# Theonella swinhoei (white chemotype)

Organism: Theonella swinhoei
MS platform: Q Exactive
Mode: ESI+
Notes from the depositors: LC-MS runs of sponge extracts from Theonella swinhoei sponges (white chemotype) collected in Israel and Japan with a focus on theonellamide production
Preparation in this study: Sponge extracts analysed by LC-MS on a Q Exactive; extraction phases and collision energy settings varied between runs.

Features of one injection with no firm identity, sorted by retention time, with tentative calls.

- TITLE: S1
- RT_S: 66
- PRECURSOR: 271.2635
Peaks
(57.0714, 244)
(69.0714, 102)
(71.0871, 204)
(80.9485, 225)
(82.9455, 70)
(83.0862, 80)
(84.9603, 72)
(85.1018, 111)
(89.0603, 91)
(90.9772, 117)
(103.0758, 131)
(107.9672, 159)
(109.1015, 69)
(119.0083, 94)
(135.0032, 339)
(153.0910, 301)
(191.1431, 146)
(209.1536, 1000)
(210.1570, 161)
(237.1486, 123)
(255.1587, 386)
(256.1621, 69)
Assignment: Small ions: 103.0758 C5H11O2+, 89.0603 C4H9O2+, 85.1018 C6H13+, 83.0862 C6H11+.

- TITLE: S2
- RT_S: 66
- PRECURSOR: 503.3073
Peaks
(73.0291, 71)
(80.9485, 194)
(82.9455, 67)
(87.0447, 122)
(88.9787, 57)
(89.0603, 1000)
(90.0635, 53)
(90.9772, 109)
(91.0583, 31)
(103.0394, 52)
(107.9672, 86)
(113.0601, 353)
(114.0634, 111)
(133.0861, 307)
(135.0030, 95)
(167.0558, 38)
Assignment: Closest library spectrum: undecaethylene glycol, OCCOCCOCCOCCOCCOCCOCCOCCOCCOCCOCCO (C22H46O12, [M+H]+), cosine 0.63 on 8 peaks; too weak to name it. Small ions: 113.0601 C6H9O2+, 103.0394 C4H7O3+, 89.0603 C4H9O2+, 87.0447 C4H7O2+, 73.0291 C3H5O2+.

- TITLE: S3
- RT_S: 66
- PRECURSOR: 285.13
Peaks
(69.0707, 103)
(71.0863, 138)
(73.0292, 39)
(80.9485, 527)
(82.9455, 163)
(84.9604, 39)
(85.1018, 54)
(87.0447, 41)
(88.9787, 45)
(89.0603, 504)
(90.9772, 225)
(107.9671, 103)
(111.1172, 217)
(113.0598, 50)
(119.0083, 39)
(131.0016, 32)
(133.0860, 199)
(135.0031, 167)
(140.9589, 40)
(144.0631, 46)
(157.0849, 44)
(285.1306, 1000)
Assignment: Small ions: 111.1172 C8H15+, 89.0603 C4H9O2+, 87.0447 C4H7O2+, 85.1018 C6H13+, 73.0292 C3H5O2+, 71.0863 C5H11+, 69.0707 C5H9+.

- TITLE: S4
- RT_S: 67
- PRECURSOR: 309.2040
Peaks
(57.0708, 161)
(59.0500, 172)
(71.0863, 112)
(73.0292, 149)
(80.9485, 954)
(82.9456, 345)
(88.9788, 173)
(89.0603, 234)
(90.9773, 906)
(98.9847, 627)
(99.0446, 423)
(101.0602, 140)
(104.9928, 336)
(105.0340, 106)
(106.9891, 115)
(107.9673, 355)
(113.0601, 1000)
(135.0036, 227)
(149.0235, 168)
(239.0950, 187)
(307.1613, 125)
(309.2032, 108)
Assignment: Small ions: 113.0601 C6H9O2+, 101.0602 C5H9O2+, 99.0446 C5H7O2+, 89.0603 C4H9O2+, 73.0292 C3H5O2+, 71.0863 C5H11+, 59.0500 C3H7O+, 57.0708 C4H9+.

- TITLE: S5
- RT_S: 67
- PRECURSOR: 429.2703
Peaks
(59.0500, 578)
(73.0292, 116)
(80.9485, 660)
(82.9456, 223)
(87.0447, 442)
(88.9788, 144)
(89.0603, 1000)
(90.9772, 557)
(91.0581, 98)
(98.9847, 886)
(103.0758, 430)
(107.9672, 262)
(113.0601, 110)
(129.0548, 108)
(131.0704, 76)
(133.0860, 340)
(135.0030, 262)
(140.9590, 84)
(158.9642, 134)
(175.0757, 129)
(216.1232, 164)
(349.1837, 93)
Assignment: Small ions: 113.0601 C6H9O2+, 103.0758 C5H11O2+, 89.0603 C4H9O2+, 87.0447 C4H7O2+, 73.0292 C3H5O2+, 59.0500 C3H7O+.

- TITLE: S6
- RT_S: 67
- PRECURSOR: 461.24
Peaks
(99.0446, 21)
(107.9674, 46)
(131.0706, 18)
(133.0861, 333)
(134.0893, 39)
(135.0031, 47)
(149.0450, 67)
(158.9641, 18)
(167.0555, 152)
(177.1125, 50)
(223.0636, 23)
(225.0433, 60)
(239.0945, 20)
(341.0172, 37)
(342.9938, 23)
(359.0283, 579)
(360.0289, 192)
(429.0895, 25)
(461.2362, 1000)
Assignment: Likely siloxane background ion. Confidence 0.95.

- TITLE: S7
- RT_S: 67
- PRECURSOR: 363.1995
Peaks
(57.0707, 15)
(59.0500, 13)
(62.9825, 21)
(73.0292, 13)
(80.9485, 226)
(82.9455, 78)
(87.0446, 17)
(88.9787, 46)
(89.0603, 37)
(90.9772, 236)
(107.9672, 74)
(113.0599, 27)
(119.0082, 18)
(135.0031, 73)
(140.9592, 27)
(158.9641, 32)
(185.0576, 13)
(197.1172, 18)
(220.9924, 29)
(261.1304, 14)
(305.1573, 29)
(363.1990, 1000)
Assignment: Small ions: 113.0599 C6H9O2+, 89.0603 C4H9O2+, 87.0446 C4H7O2+, 73.0292 C3H5O2+, 59.0500 C3H7O+, 57.0707 C4H9+.

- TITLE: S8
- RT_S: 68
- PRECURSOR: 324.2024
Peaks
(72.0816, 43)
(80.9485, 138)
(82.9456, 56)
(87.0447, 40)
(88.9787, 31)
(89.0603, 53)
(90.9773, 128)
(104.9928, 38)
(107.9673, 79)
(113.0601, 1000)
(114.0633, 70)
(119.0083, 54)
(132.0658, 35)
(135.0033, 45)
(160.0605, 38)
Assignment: Small ions: 113.0601 C6H9O2+, 89.0603 C4H9O2+.

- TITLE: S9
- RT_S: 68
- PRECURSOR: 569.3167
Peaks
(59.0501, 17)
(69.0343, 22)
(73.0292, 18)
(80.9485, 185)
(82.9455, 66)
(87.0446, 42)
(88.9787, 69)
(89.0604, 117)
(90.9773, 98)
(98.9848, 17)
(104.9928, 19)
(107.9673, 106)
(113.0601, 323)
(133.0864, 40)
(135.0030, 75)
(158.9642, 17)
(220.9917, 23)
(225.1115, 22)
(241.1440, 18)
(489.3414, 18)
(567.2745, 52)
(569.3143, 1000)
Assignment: Small ions: 113.0601 C6H9O2+, 89.0604 C4H9O2+, 87.0446 C4H7O2+, 73.0292 C3H5O2+, 69.0343 C4H5O+.

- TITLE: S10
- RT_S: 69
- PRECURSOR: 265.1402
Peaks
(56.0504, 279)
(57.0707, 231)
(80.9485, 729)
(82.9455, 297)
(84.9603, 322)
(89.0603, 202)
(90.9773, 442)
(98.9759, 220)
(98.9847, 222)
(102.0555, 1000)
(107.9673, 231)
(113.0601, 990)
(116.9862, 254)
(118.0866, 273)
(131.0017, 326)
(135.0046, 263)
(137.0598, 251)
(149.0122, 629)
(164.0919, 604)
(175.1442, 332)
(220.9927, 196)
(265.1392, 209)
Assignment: Small ions: 118.0866 C5H12NO2+, 113.0601 C6H9O2+, 102.0555 C4H8NO2+, 89.0603 C4H9O2+, 57.0707 C4H9+, 56.0504 C3H6N+.

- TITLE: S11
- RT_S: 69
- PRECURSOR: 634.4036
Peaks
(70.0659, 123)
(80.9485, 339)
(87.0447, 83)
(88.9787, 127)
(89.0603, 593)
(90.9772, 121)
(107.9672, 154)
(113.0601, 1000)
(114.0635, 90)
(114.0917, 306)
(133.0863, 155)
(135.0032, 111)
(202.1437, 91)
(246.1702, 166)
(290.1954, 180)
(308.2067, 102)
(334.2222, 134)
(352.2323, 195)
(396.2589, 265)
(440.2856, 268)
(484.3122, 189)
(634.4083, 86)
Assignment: Small ions: 114.0917 C6H12NO+, 113.0601 C6H9O2+, 89.0603 C4H9O2+, 87.0447 C4H7O2+, 70.0659 C4H8N+.

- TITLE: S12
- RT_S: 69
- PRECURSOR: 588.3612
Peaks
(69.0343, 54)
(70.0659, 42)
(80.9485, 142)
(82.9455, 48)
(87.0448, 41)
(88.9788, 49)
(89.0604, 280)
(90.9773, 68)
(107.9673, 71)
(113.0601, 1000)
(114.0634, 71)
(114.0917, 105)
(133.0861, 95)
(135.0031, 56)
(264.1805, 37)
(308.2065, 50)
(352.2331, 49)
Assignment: Small ions: 114.0917 C6H12NO+, 113.0601 C6H9O2+, 89.0604 C4H9O2+, 69.0343 C4H5O+.

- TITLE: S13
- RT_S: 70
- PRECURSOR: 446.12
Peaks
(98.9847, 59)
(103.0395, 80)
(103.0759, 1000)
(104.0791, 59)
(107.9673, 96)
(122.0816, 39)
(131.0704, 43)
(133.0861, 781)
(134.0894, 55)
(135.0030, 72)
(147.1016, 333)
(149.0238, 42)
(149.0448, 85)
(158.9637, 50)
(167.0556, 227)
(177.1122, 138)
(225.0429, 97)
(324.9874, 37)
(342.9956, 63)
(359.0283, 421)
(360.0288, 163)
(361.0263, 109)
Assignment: Small ions: 103.0759 C5H11O2+, 103.0395 C4H7O3+.

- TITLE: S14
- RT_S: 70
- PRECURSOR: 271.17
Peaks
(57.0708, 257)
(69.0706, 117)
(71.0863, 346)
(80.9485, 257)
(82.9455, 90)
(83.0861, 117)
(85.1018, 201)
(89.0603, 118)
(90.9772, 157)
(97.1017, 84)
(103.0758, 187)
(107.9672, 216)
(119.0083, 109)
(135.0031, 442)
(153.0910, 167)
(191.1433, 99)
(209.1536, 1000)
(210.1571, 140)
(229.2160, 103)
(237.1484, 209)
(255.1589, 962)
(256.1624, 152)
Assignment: Small ions: 97.1017 C7H13+, 89.0603 C4H9O2+, 85.1018 C6H13+, 83.0861 C6H11+, 71.0863 C5H11+, 69.0706 C5H9+, 57.0708 C4H9+.

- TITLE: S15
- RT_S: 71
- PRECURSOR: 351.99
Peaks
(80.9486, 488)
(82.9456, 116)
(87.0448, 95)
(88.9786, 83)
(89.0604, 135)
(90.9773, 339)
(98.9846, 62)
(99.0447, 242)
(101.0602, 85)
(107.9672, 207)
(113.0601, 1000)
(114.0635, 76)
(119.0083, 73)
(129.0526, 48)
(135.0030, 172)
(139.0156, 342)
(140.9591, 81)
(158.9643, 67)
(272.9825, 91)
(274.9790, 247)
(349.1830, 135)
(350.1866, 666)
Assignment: Small ions: 113.0601 C6H9O2+, 101.0602 C5H9O2+, 99.0447 C5H7O2+, 89.0604 C4H9O2+, 87.0448 C4H7O2+.

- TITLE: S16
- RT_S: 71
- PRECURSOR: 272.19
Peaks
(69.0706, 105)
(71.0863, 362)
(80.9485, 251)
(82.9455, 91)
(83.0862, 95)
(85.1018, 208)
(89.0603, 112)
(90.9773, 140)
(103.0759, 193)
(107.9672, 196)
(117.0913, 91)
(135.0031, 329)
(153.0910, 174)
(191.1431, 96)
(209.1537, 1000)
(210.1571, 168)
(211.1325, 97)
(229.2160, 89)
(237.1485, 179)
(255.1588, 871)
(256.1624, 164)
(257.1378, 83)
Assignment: Small ions: 85.1018 C6H13+, 83.0862 C6H11+, 71.0863 C5H11+, 69.0706 C5H9+.

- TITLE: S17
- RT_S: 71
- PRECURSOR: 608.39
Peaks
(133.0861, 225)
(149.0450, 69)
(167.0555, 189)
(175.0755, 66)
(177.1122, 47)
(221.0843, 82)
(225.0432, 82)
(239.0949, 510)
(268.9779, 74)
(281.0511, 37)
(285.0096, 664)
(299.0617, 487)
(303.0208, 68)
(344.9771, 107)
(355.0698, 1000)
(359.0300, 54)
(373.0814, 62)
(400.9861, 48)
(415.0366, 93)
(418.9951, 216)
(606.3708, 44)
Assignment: Likely siloxane background ion. Confidence 0.95.

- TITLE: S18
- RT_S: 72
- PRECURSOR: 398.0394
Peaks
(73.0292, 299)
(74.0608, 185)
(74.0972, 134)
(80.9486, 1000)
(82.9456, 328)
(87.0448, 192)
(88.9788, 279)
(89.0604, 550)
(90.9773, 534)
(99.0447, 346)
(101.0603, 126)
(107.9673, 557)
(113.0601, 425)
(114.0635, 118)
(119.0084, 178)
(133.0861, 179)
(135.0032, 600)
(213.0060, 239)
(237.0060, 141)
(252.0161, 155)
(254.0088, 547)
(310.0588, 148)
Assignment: Small ions: 113.0601 C6H9O2+, 101.0603 C5H9O2+, 99.0447 C5H7O2+, 89.0604 C4H9O2+, 87.0448 C4H7O2+, 74.0972 C4H12N+, 74.0608 C3H8NO+, 73.0292 C3H5O2+.

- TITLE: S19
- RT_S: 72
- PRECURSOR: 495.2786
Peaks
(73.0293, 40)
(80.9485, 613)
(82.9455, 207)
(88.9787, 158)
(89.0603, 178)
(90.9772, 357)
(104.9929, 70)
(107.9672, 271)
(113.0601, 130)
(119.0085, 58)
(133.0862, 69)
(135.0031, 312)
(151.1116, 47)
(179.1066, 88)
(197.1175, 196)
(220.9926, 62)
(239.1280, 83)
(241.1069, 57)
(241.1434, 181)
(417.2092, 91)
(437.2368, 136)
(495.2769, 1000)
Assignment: Small ions: 113.0601 C6H9O2+, 89.0603 C4H9O2+, 73.0293 C3H5O2+.

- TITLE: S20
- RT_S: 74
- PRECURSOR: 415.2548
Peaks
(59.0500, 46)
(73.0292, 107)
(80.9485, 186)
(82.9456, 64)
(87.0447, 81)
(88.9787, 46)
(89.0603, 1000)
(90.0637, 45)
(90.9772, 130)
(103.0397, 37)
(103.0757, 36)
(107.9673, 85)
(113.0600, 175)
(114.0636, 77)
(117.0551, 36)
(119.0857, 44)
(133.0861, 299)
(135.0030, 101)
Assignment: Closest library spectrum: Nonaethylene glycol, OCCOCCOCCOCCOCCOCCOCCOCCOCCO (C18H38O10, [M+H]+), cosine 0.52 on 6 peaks; too weak to name it. Small ions: 113.0600 C6H9O2+, 89.0603 C4H9O2+, 87.0447 C4H7O2+, 73.0292 C3H5O2+.

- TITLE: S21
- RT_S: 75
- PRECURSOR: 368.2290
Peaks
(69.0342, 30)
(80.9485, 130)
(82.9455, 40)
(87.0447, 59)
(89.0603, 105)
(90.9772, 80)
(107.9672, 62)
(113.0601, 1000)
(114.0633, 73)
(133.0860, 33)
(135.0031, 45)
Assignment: Small ions: 113.0601 C6H9O2+, 89.0603 C4H9O2+, 87.0447 C4H7O2+.

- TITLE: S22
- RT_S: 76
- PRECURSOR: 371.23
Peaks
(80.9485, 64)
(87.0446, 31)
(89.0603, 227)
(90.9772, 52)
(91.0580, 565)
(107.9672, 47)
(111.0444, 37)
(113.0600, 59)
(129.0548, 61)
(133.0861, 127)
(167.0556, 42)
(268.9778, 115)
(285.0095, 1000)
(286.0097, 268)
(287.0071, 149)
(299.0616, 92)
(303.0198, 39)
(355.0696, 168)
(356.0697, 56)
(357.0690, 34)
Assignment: Likely siloxane background ion. Confidence 0.95.
